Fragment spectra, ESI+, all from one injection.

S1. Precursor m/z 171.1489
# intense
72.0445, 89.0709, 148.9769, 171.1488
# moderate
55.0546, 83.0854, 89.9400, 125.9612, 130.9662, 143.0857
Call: Tentatively 3-Cyclohexyl-1,1-dimethylurea, CN(C)C(=O)NC1CCCCC1 (C9H18N2O, [M+H]+). Estimated probability 0.58. Retention 3.2 min.
Peak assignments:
m/z 55.0546 C4H7+
m/z 72.0445 C3H6NO+ loss of C6H13N
m/z 83.0854 C6H11+ loss of C3H8N2O
m/z 89.0709 C3H9N2O+ loss of C6H10
m/z 171.1488 C9H19N2O+ precursor
Structure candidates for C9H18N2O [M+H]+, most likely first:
3-Cyclohexyl-1,1-dimethylurea, CN(C)C(=O)NC1CCCCC1: 0.58
something else: 0.42

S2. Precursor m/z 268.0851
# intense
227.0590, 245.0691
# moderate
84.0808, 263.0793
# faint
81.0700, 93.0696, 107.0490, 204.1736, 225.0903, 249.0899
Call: By mass alone: 107.0490 C7H7O+, 93.0696 C7H9+, 84.0808 C5H10N+, 81.0700 C6H9+. Commonly read as 84.0808 (lysine or pipecolate immonium), though other structures fit. Retention 3.3 min.

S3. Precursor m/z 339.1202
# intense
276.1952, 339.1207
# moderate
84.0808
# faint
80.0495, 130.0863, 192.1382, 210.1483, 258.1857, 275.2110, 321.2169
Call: By mass alone: 130.0863 C6H12NO2+, 84.0808 C5H10N+, 80.0495 C5H6N+. Commonly read as 84.0808 (lysine or pipecolate immonium), though other structures fit. Retention 3.3 min.

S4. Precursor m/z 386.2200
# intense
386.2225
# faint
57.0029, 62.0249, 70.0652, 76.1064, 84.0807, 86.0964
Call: By mass alone: 86.0964 C5H12N+, 84.0807 C5H10N+, 70.0652 C4H8N+. Commonly read as 86.0964 (leucine or isoleucine immonium), 84.0807 (lysine or pipecolate immonium), 70.0652 (proline immonium), though other structures fit. Retention 3.2 min.

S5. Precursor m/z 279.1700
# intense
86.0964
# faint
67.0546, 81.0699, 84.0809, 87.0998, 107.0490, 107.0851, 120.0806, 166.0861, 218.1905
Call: Likely H-Leu-Phe-OH, CC(C)CC(N)C(=O)NC(Cc1ccccc1)C(=O)O or a close isomer (C15H22N2O3, [M+H]+). Class: Carboxylic acids and derivatives. Estimated probability 0.73. Retention 3.2 min.
Peak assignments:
m/z 84.0809 C5H10N+
m/z 86.0964 C5H12N+
m/z 120.0806 C8H10N+
m/z 166.0861 C9H12NO2+
Structure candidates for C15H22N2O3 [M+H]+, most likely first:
H-Leu-Phe-OH, CC(C)CC(N)C(=O)NC(Cc1ccccc1)C(=O)O: 0.26
H-Ile-Phe, CCC(C)C(N)C(=O)NC(Cc1ccccc1)C(=O)O: 0.06
something else: 0.68

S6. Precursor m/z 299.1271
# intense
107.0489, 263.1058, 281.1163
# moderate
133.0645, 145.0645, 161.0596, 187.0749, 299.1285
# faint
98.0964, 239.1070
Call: [M+H]+ of C18H18O4, probably Enterolactone, O=C1OCC(Cc2cccc(O)c2)C1Cc1cccc(O)c1. Estimated probability 0.86. Retention 3.3 min.
Peak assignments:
m/z 107.0489 C7H7O+ (*Cc1cccc(O)c1)
m/z 133.0645 C9H9O+
m/z 145.0645 C10H9O+
m/z 161.0596 C10H9O2+
m/z 187.0749 C12H11O2+
m/z 239.1070 C16H15O2+ loss of C2H4O2
m/z 263.1058 C18H15O2+ loss of 2 H2O
m/z 281.1163 C18H17O3+ loss of H2O
m/z 299.1285 C18H19O4+ precursor
Structure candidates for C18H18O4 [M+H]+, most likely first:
Enterolactone, O=C1OCC(Cc2cccc(O)c2)C1Cc1cccc(O)c1: 0.86
something else: 0.14

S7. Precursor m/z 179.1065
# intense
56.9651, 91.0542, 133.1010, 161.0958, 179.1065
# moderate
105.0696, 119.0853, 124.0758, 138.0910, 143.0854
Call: Ranked ion formulas (unconfirmed): C11H15O2+ 0.83. Under C11H15O2+: assigned ions: 161.0958 C11H13O+, 143.0854 C11H11+, 133.1010 C10H13+, 119.0853 C9H11+, 105.0696 C8H9+, 91.0542 C7H7+. Neutral losses: H2O to 161.0958, 2 H2O to 143.0854, CH2O2 to 133.1010, C2H4O2 to 119.0853. Retention 3.2 min.

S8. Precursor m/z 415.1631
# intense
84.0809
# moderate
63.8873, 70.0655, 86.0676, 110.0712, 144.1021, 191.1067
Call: Ranked ion formulas (unconfirmed): C20H24ClN6O2+ 0.08. By mass alone: 144.1021 C7H14NO2+, 110.0712 C5H8N3+, 84.0809 C5H10N+, 70.0655 C4H8N+. Commonly read as 110.0712 (histidine immonium), 84.0809 (lysine or pipecolate immonium), 70.0655 (proline immonium), though other structures fit. Retention 3.3 min.

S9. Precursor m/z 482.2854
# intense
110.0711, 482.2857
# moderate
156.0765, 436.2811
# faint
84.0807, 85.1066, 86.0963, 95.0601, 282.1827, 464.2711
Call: C24H40N3O7+; most likely C24H39N3O7 as [M+H]+. No structure assigned. Estimated probability 0.87. Retention 3.2 min.
Peak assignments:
m/z 84.0807 C5H10N+
m/z 86.0963 C5H12N+
m/z 95.0601 C5H7N2+
m/z 110.0711 C5H8N3+
m/z 156.0765 C6H10N3O2+
m/z 436.2811 C23H38N3O5+ loss of CH2O2
m/z 482.2857 C24H40N3O7+ precursor

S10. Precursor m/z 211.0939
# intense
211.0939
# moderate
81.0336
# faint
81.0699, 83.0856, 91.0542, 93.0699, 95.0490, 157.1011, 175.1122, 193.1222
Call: By mass alone: 83.0856 C6H11+, 81.0699 C6H9+. Retention 3.2 min.

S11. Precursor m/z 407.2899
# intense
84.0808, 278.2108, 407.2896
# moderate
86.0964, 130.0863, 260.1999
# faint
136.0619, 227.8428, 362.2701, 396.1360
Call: Best ion formula, uncertain: C23H39N2O4+. Another ion of the same compound would help confirm this. Estimated probability 0.52. Retention 3.2 min.
Peak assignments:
m/z 84.0808 C5H10N+
m/z 86.0964 C5H12N+
m/z 130.0863 C6H12NO2+
m/z 260.1999 C17H26NO+
m/z 278.2108 C17H28NO2+
m/z 362.2701 C22H36NO3+ loss of CH3NO
m/z 407.2896 C23H39N2O4+ precursor

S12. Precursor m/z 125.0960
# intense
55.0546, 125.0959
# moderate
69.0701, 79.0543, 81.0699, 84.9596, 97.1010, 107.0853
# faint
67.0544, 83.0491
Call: C8H13O+; most likely C8H12O as [M+H]+. No structure assigned. Estimated probability 0.79. Retention 3.2 min.
Peak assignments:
m/z 55.0546 C4H7+ loss of C4H6O
m/z 67.0544 C5H7+ loss of C3H6O
m/z 69.0701 C5H9+ loss of C3H4O
m/z 79.0543 C6H7+ loss of C2H6O
m/z 81.0699 C6H9+ loss of C2H4O
m/z 83.0491 C5H7O+ loss of C3H6
m/z 97.1010 C7H13+ loss of CO
m/z 107.0853 C8H11+ loss of H2O
m/z 125.0959 C8H13O+ precursor

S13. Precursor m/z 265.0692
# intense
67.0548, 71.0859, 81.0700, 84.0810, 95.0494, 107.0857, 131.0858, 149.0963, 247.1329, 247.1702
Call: The ion is C12H10N4NaO2+. Another ion of the same compound would help confirm this. Retention 3.2 min.

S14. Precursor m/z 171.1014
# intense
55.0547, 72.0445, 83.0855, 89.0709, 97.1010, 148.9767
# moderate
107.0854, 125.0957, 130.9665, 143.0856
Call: The ion is C9H15O3+. This scan alone may not settle the call. Estimated probability 0.96. Retention 3.2 min.
Peak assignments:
m/z 55.0547 C4H7+
m/z 83.0855 C6H11+ loss of C3H4O3
m/z 97.1010 C7H13+ loss of C2H2O3
m/z 107.0854 C8H11+ loss of CH2O2 + H2O
m/z 125.0957 C8H13O+ loss of CH2O2
Structure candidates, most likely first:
Azelaic acid, O=C(O)CCCCCCCC(=O)O as [M+H-H2O]+: 0.07
formyl 2-cyclohexylacetate, O=COC(=O)CC1CCCCC1 as [M+H]+: 0.03
3-Hexenyl pyruvate, CCC=CCCOC(=O)C(C)=O as [M+H]+: 0.03
something else: 0.87

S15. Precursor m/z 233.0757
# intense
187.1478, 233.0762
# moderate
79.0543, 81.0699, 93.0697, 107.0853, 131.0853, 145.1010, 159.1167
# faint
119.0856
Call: By mass alone: 145.1010 C11H13+, 131.0853 C10H11+, 119.0856 C9H11+, 107.0853 C8H11+, 93.0697 C7H9+, 81.0699 C6H9+, 79.0543 C6H7+. Retention 3.2 min.

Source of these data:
Organism: Mus musculus
Instrument: Q Exactive
Study design: Fecal metabolomics of male C57BL/6N mice in a sleep deprivation and social defeat stress study, sampled at four time points (surgery, pre-sleep deprivation, post-stress, necropsy). Mice received either MV or BBS treatment, and control groups include ad libitum sleep and home cage animals.
This injection: extract: methanol-water (1:1); strain: C57BL/6N; material: stool; treatment: BBS (control); time: necropsy; sleep: sleep deprivation; method: C18 reverse phase, positive mode, Q Exactive; latitude and longitude as deposited: 42.06 N, 87.67 W
Data set: ONR Primary - Stool
MassIVE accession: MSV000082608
